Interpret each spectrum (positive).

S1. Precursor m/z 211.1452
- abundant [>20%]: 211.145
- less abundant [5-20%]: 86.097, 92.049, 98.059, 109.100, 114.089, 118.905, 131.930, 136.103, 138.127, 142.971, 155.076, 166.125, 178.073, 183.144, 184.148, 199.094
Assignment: Best ion formula, uncertain: C11H19N2O2+. tR 3.9 min.

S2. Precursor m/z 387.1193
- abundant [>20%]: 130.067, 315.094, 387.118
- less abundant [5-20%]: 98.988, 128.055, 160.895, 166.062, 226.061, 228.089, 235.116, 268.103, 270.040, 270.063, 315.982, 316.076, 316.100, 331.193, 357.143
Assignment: No confident match or formula. tR 3.9 min.

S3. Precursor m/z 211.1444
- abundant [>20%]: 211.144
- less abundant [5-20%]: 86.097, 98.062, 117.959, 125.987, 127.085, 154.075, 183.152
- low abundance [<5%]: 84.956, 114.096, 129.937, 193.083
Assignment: Ion formula C11H19N2O2+; adduct and structure open. tR 4.0 min.

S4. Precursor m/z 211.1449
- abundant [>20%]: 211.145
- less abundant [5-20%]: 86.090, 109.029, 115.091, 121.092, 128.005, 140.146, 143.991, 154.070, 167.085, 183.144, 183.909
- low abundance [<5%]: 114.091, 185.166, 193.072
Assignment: Ion formula C11H19N2O2+; adduct and structure open. A better scan would help confirm this. tR 4.0 min.

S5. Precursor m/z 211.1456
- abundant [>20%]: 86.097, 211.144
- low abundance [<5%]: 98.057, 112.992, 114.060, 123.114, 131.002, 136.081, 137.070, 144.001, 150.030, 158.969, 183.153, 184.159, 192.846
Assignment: Ion formula C11H19N2O2+; adduct and structure open. A better scan would help confirm this. tR 4.0 min.
Peak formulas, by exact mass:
  m/z 86.097 C5H12N+
  m/z 137.070 C7H9N2O+ (loss of C4H10O)
  m/z 211.144 C11H19N2O2+ precursor

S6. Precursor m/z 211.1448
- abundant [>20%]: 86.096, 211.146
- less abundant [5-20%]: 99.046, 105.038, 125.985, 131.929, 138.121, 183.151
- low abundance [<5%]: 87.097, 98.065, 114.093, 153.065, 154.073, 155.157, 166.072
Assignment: [M+H]+ of C11H18N2O2; a weak lead is Cyclo(proline-leucine), CC(C)CC1NC(=O)C2CCCN2C1=O or something close to it. tR 3.9 min.

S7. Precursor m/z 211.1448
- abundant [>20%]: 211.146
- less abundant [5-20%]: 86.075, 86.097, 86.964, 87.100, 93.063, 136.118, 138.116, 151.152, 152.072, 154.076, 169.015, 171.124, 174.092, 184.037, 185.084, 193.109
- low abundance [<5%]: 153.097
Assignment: Ion formula C11H19N2O2+; adduct and structure open. A better scan would help confirm this. tR 3.9 min.

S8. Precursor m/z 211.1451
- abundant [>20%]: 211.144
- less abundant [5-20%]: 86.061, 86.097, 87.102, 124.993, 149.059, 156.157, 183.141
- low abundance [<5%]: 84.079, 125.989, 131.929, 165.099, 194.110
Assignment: Ion formula C11H19N2O2+; adduct and structure open. A better scan would help confirm this. tR 3.9 min.

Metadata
Study organism: Homo sapiens
Acquired on: maXis
Study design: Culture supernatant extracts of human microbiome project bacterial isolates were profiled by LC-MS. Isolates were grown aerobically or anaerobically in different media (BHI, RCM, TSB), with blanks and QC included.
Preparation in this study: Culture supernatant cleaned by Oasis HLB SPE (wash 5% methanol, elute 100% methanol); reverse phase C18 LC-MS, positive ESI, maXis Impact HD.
Setting: anaerobic
Strain: Fusobacterium nucleatum subsp. animalis F0419
Extract: SPE, 100% methanol elution
Medium: reinforced clostridial medium
Material: culture supernatant
Method: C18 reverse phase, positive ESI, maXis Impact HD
Dataset: HMP cultures full set
MassIVE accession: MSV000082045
